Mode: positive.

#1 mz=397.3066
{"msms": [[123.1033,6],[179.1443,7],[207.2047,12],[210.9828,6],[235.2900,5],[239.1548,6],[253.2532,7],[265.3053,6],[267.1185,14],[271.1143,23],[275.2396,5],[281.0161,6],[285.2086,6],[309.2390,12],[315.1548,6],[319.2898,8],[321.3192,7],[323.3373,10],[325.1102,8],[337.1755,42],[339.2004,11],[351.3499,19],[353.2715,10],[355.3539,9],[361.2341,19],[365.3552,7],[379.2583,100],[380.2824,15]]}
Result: The ion is C22H41N2O4+. Another ion of the same compound would help confirm this. RT = 379 s

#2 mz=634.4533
{"msms": [[103.0392,2],[121.0652,24,"C8H9O+"],[131.0708,7,"C6H11O3+"],[133.0865,100,"C6H13O3+"],[135.0811,3],[147.0810,16,"C10H11O+"],[149.0966,9,"C10H13O+"],[163.1124,7,"C11H15O+"],[165.0917,31,"C10H13O2+"],[167.1073,3],[175.0972,4,"C8H15O4+"],[177.1128,26,"C8H17O4+"],[191.1074,6,"C12H15O2+"],[193.1230,4,"C12H17O2+"],[207.1388,2],[209.1179,13,"C12H17O3+"],[211.1336,3],[221.1400,4],[235.1334,2],[245.1908,2],[247.2066,60,"C17H27O+"],[273.2225,7,"C19H29O+"],[289.2541,4],[291.2331,94,"C19H31O2+"],[317.2486,2],[335.2592,6,"C21H35O3+"],[491.2868,4],[617.4290,2]]}
Result: [M+NH4]+ of C33H60O10; best candidate, uncertain: Nonoxynol-9, CCCCCCCCCc1ccc(OCCOCCOCCOCCOCCOCCOCCOCCOCCO)cc1. Estimated probability 0.52. RT = 379 s.
Chance of each structure for C33H60O10 [M+NH4]+: Nonoxynol-9, CCCCCCCCCc1ccc(OCCOCCOCCOCCOCCOCCOCCOCCOCCO)cc1 52%; CCC(C)CCC(CC)c1ccc(OCCOCCOCCOCCOCCOCCOCCOCCOCCO)cc1 7%; CCC(C)CC(C)(CC)c1ccc(OCCOCCOCCOCCOCCOCCOCCOCCOCCO)cc1 6%; CCCCCCC(C)(C)c1ccc(OCCOCCOCCOCCOCCOCCOCCOCCOCCO)cc1 5%; other 30%

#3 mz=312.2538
{"msms": [[92.8730,1],[92.8759,1],[93.0692,3],[95.0493,7,"C6H7O+"],[95.9938,2],[97.9752,2],[121.0651,52,"C8H9O+ loss of C10H25NO2"],[121.9529,2],[130.8608,2],[152.1757,2],[153.9014,2],[162.0264,2],[165.0916,24,"C10H13O2+ loss of C8H21NO"],[183.1021,100,"C10H15O3+ loss of C8H19N"],[218.8502,2],[227.1569,1],[237.7660,2],[242.2812,2],[289.2106,2],[294.2445,3],[312.2517,5,"precursor"]]}
Result: [M+NH4]+ of C18H30O3; best candidate, uncertain: NP-40, CC(C)(C)CC(C)(C)c1ccc(OCCOCCO)cc1. Estimated probability 0.55. RT = 382 s.
Chance of each structure for C18H30O3 [M+NH4]+: NP-40, CC(C)(C)CC(C)(C)c1ccc(OCCOCCO)cc1 55%; other 45%

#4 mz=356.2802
{"msms": [[93.0697,2],[116.0704,2],[118.0862,2],[121.0650,55,"C8H9O+"],[132.0772,15],[133.0863,20],[139.0757,6,"C8H11O2+"],[147.0809,4],[165.0915,65,"C10H13O2+ loss of C10H25NO2"],[183.1004,3],[209.1182,6],[212.8546,1],[227.1284,100,"C12H19O4+ loss of C8H19N"],[279.3064,2],[320.2567,26]]}
Result: Tentatively CC(C)(C)CC(C)(C)c1ccc(OCCOCCOCCO)cc1 or a related isomer (C20H34O4, [M+NH4]+). Class: Benzene and substituted derivatives. Estimated probability 0.52. RT = 385 s.
Chance of each structure for C20H34O4 [M+NH4]+: CC(C)(C)CC(C)(C)c1ccc(OCCOCCOCCO)cc1 44%; CCCCCC(C)(C)c1ccc(OCCOCCOCCO)cc1 6%; other 50%

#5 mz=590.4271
{"msms": [[121.0651,28,"C8H9O+"],[131.0706,5,"C6H11O3+"],[133.0863,100],[135.0808,3],[147.0809,15,"C10H11O+"],[149.0965,8,"C10H13O+"],[163.1123,5,"C11H15O+"],[165.0915,35,"C10H13O2+"],[167.1072,3],[175.0970,3],[177.1126,25],[191.1072,5,"C12H15O2+"],[193.1230,4],[209.1178,15,"C12H17O3+"],[211.1335,2],[221.1395,4],[235.1339,2],[247.2064,55,"C17H27O+"],[273.2224,6,"C19H29O+"],[289.2536,3],[291.2328,94,"C19H31O2+"],[315.1808,2],[317.2485,2],[335.2593,6],[359.2078,2],[403.2342,2],[447.2601,7,"C22H39O9+ loss of C9H21N"],[573.4013,4]]}
Result: Tentatively CCCCCCCCCc1ccc(OCCOCCOCCOCCOCCOCCOCCOCCO)cc1 or a related isomer (C31H56O9, [M+NH4]+). Estimated probability 0.52. RT = 386 s.
Chance of each structure for C31H56O9 [M+NH4]+: CCCCCCCCCc1ccc(OCCOCCOCCOCCOCCOCCOCCOCCO)cc1 32%; CCCCCCC(C)(C)c1ccc(OCCOCCOCCOCCOCCOCCOCCOCCO)cc1 6%; CCC(C)CCC(CC)c1ccc(OCCOCCOCCOCCOCCOCCOCCOCCO)cc1 4%; CCCCC(CCCC)c1ccc(OCCOCCOCCOCCOCCOCCOCCOCCO)cc1 4%; CCCCCC(C)(CC)c1ccc(OCCOCCOCCOCCOCCOCCOCCOCCO)cc1 3%; other 51%

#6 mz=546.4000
{"msms": [[103.0391,5,"C4H7O3+"],[121.0651,37,"C8H9O+"],[131.0706,3],[133.0864,100],[135.0809,2],[147.0810,15,"C10H11O+"],[149.0966,7,"C10H13O+"],[163.1122,5,"C11H15O+"],[165.0916,49,"C10H13O2+"],[167.1072,2],[177.1127,25],[184.0739,19,"C9H12O4+•"],[185.0774,7],[186.0782,4],[191.1072,4,"C12H15O2+"],[193.1230,3],[209.1179,23,"C12H17O3+"],[211.1331,3],[221.1396,4],[247.2064,56,"C17H27O+"],[273.2223,6,"C19H29O+"],[289.2536,2],[291.2329,87,"C19H31O2+"],[315.1812,5,"C16H27O6+"],[335.2592,7],[359.2076,4],[403.2342,19,"C20H35O8+ loss of C9H21N"],[529.3749,6,"C29H53O8+ loss of NH3"]]}
Result: Tentatively CCCCCCCCCc1ccc(OCCOCCOCCOCCOCCOCCOCCO)cc1 or a related isomer (C29H52O8, [M+NH4]+). Estimated probability 0.51. RT = 391 s.
Chance of each structure for C29H52O8 [M+NH4]+: CCCCCCCCCc1ccc(OCCOCCOCCOCCOCCOCCOCCO)cc1 21%; CCCCCCC(C)(C)c1ccc(OCCOCCOCCOCCOCCOCCOCCO)cc1 17%; other 62%

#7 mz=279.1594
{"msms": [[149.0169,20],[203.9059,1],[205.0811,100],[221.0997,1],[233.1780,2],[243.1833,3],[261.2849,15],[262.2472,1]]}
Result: The ion is C16H23O4+. This scan alone may not settle the call. Much of the strong signal is not assigned to this ion. RT = 392 s

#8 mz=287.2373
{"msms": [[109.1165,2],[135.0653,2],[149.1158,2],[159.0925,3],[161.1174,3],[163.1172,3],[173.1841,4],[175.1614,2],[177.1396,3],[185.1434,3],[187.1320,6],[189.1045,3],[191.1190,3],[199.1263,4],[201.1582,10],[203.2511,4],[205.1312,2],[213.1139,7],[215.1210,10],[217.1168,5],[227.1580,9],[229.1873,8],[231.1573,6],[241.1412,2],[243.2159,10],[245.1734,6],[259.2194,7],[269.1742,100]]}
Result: The ion is C20H31O+. This scan alone may not settle the call. Much of the strong signal is not assigned to this ion. RT = 396 s

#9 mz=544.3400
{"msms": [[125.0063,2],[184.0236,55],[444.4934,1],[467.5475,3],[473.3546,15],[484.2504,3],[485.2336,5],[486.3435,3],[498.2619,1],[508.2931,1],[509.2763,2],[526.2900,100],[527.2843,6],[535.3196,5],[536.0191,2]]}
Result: Best ion formula, uncertain: C28H51NO7P+. Much of the strong signal is not assigned to this ion. RT = 397 s

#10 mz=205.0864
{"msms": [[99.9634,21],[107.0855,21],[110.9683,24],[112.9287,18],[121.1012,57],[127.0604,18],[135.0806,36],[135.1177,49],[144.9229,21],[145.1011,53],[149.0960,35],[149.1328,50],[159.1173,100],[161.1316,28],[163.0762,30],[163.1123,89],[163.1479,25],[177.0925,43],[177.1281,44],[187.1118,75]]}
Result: Best ion formula, uncertain: C12H13O3+. This scan alone may not settle the call. RT = 400 s

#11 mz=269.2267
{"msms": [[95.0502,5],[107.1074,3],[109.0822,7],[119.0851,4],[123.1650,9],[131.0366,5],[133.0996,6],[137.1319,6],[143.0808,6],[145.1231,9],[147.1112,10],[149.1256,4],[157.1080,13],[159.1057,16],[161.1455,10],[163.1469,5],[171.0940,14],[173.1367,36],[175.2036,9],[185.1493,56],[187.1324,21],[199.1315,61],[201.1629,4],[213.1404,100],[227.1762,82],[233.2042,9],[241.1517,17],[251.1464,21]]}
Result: Best ion formula, uncertain: C20H29+. This scan alone may not settle the call. Much of the strong signal is not assigned to this ion. RT = 407 s

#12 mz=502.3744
{"msms": [[93.0693,1],[103.0392,3],[119.0496,2],[121.0650,53,"C8H9O+"],[131.0710,2],[133.0863,100],[135.0807,3],[147.0809,16,"C10H11O+"],[149.0965,7,"C10H13O+"],[163.1118,4,"C11H15O+"],[165.0915,72,"C10H13O2+"],[167.1067,2],[177.1125,25],[191.1074,3],[193.1229,2],[209.1177,30,"C12H17O3+"],[221.1388,2],[227.1285,2],[247.2062,48,"C17H27O+"],[253.1445,2],[271.1545,8,"C14H23O5+"],[273.2217,4],[291.2327,82],[292.3369,5],[315.1809,6,"C16H27O6+ loss of C11H25NO"],[335.2584,4],[359.2075,44,"C18H31O7+ loss of C9H21N"],[485.3485,8,"C27H49O7+ loss of NH3"]]}
Result: Tentatively CCCCCCCCCc1ccc(OCCOCCOCCOCCOCCOCCO)cc1 or a related isomer (C27H48O7, [M+NH4]+). Class: Benzene and substituted derivatives. Estimated probability 0.52. RT = 408 s.
Chance of each structure for C27H48O7 [M+NH4]+: CCCCCCCCCc1ccc(OCCOCCOCCOCCOCCOCCO)cc1 37%; CCCCCCC(C)(C)c1ccc(OCCOCCOCCOCCOCCOCCO)cc1 29%; CCC(C)CCC(CC)c1ccc(OCCOCCOCCOCCOCCOCCO)cc1 4%; other 30%

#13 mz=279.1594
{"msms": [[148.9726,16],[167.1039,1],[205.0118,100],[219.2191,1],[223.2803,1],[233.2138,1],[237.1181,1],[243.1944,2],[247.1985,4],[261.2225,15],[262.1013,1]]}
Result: The ion is C16H23O4+. This scan alone may not settle the call. Much of the strong signal is not assigned to this ion. RT = 413 s

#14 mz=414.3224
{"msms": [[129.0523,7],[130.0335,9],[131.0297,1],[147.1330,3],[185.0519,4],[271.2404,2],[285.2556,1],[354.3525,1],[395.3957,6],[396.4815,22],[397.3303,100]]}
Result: Best ion formula, uncertain: C23H44NO5+. This scan alone may not settle the call. RT = 415 s

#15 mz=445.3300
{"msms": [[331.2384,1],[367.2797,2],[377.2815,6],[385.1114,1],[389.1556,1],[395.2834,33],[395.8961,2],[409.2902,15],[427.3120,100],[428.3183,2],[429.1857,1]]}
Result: Best ion formula, uncertain: C28H45O4+. This scan alone may not settle the call. Much of the strong signal is not assigned to this ion. RT = 420 s

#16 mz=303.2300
{"msms": [[109.1013,1,"C8H13+ loss of C12H18O2"],[121.1016,1,"C9H13+ loss of C11H18O2"],[123.1170,1,"C9H15+ loss of C11H16O2"],[127.1122,2,"C8H15O+ loss of C12H16O"],[135.0812,1,"C9H11O+ loss of C11H20O"],[135.1171,1,"C10H15+ loss of C10H16O2"],[137.1330,1,"C10H17+ loss of C10H14O2"],[147.1171,1,"C11H15+ loss of C9H16O2"],[177.1646,1,"C13H21+ loss of C7H10O2"],[179.1075,1,"C11H15O2+ loss of C9H16"],[181.1232,1,"C11H17O2+ loss of C9H14"],[189.1644,1,"C14H21+ loss of C6H10O2"],[201.1645,1,"C15H21+ loss of C5H10O2"],[215.1804,1,"C16H23+ loss of C4H8O2"],[227.1806,1,"C17H23+ loss of C3H8O2"],[229.1598,1,"C16H21O+ loss of C4H10O"],[233.1540,1,"C15H21O2+ loss of C5H10"],[243.1748,1,"C17H23O+ loss of C3H8O"],[243.2118,2,"C18H27+ loss of C2H4O2"],[245.1905,5,"C17H25O+ loss of C3H6O"],[247.1692,1,"C16H23O2+ loss of C4H8"],[257.2272,4,"C19H29+ loss of CH2O2"],[261.1874,1],[261.2209,1,"C18H29O+ loss of C2H2O"],[267.2116,2,"C20H27+ loss of 2 H2O"],[275.2376,3,"C19H31O+ loss of CO"],[285.2222,16,"C20H29O+ loss of H2O"],[303.2325,100,"precursor"]]}
Result: Best ion formula, uncertain: C20H31O2+. Estimated probability 0.80. RT = 420 s

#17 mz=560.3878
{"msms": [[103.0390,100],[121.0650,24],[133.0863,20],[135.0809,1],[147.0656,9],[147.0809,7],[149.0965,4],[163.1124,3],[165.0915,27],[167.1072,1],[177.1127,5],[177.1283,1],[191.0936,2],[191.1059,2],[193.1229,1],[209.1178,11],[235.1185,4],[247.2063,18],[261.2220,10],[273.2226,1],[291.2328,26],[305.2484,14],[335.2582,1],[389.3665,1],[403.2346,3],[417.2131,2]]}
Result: By mass alone: 147.0656 C6H11O4+, 133.0863 C6H13O3+, 121.0650 C8H9O+, 103.0390 C4H7O3+. Possible markers: 133.0863 (polyethylene glycol unit). Formula: undetermined. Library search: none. RT = 423 s

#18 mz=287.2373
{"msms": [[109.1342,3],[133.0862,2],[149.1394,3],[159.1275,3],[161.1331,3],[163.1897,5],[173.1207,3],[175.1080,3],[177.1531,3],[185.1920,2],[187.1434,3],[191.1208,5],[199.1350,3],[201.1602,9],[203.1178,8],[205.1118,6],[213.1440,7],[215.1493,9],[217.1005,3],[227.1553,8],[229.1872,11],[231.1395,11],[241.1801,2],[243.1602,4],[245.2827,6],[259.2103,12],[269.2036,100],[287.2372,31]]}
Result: Best ion formula, uncertain: C20H31O+. This scan alone may not settle the call. Much of the strong signal is not assigned to this ion. RT = 427 s

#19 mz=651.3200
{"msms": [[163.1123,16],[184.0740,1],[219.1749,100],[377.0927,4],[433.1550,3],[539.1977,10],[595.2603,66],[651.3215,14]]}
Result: Formula candidates: C28H52NaO15+ (score 0.72, explains 100%). If right, neutral C28H52O15, [M+Na]+. Under C28H52NaO15+: fragment formulas: 595.2603 C24H44NaO15+, 539.1977 C20H36NaO15+, 219.1749 C15H23O+, 163.1123 C11H15O+. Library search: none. RT = 429 s

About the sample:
Mass spectrometer: LTQ Velos ETD
Study design: Cerebrospinal fluid from patients with undiagnosed diseases, their relatives and a reference population of people with no known metabolic disease was analysed by lipidomics and metabolomics. Each patient is compared against the reference population to find outlying metabolites and lipids.
Run type: pooled QC
Method: LC-MS/MS lipidomics, positive mode
Dataset: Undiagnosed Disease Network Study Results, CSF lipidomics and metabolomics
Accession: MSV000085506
